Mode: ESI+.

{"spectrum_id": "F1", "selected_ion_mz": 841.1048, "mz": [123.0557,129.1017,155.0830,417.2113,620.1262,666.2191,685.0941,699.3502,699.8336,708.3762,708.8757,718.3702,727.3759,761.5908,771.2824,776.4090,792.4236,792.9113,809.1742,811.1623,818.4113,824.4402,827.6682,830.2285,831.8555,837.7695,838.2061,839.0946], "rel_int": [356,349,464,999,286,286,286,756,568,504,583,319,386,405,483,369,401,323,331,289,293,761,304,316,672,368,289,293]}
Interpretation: Likely multiply charged ion. This ion alone may not settle the call. Confidence 0.90. The spectrum may be mixed. Elutes at 486 s. Collision energy 15.

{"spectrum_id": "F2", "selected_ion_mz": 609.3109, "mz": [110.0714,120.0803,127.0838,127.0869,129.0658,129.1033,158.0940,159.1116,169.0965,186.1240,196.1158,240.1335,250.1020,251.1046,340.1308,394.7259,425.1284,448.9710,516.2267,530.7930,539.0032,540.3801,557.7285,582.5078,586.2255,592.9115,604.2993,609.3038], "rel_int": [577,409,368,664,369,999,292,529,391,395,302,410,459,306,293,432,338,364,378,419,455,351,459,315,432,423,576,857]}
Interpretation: By mass alone: 129.0658 C5H9N2O2+, 127.0869 C6H11N2O+, 120.0803 C8H10N+. Commonly read as 120.0803 (phenylalanine immonium), though other structures fit. The spectrum may be mixed. Elutes at 494 s. Collision energy 15.

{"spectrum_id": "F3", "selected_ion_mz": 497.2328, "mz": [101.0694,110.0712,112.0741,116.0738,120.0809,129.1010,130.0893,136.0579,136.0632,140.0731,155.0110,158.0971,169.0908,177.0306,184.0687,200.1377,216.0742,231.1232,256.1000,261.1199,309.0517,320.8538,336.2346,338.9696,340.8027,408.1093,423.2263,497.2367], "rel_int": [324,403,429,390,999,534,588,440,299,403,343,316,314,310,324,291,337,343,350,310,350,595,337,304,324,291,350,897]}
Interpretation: By mass alone: 158.0971 C11H12N+, 120.0809 C8H10N+, 110.0712 C5H8N3+. Commonly read as 120.0809 (phenylalanine immonium), 110.0712 (histidine immonium), though other structures fit. Elutes at 487 s. Collision energy 15.

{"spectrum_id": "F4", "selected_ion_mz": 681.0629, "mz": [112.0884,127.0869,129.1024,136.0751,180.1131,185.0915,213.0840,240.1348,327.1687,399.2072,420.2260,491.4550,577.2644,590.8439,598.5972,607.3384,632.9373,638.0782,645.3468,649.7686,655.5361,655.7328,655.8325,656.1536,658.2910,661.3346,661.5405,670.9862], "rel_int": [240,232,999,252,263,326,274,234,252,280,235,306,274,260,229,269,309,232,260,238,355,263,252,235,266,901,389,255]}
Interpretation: By mass alone: 129.1024 C6H13N2O+, 127.0869 C6H11N2O+. The spectrum may be mixed. Elutes at 477 s. Collision energy 15.

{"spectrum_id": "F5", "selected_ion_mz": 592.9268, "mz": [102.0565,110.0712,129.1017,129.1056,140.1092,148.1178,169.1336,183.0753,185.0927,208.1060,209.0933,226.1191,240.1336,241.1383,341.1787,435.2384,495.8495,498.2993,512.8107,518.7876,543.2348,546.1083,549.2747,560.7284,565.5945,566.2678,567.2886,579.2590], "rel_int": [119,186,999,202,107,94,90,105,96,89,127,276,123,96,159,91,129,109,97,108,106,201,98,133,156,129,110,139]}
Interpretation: By mass alone: 110.0712 C5H8N3+. Commonly read as 110.0712 (histidine immonium), though other structures fit. The spectrum may be mixed. Elutes at 479 s. Collision energy 15.

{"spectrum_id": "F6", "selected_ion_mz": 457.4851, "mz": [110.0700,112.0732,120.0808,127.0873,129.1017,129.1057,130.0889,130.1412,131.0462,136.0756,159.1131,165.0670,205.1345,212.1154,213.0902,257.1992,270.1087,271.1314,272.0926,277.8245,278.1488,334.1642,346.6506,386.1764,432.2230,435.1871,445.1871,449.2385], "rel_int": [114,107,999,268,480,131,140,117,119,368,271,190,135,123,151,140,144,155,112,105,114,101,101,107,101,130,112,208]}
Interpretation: By mass alone: 159.1131 C7H15N2O2+, 127.0873 C6H11N2O+, 120.0808 C8H10N+. Commonly read as 120.0808 (phenylalanine immonium), though other structures fit. The spectrum may be mixed. Elutes at 495 s. Collision energy 15.

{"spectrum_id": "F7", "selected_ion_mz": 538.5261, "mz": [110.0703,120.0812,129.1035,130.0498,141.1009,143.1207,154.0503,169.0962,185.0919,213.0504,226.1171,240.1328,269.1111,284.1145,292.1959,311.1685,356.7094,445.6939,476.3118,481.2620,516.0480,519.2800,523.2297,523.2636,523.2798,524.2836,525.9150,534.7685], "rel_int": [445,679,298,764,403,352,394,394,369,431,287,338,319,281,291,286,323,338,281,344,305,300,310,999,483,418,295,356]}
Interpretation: By mass alone: 154.0503 C7H8NO3+, 130.0498 C5H8NO3+, 120.0812 C8H10N+. Commonly read as 120.0812 (phenylalanine immonium), though other structures fit. The spectrum may be mixed. Elutes at 484 s. Collision energy 15.

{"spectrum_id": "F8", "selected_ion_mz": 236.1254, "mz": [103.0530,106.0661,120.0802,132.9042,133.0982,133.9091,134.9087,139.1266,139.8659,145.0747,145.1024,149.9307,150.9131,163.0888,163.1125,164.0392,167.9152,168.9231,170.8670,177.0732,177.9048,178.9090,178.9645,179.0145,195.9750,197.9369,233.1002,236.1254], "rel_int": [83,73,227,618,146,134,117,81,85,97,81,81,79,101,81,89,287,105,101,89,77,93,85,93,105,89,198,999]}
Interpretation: By mass alone: 163.1125 C11H15O+. Elutes at 474 s. Collision energy 15.

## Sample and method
MS platform: Waters SYNAPT G2-S
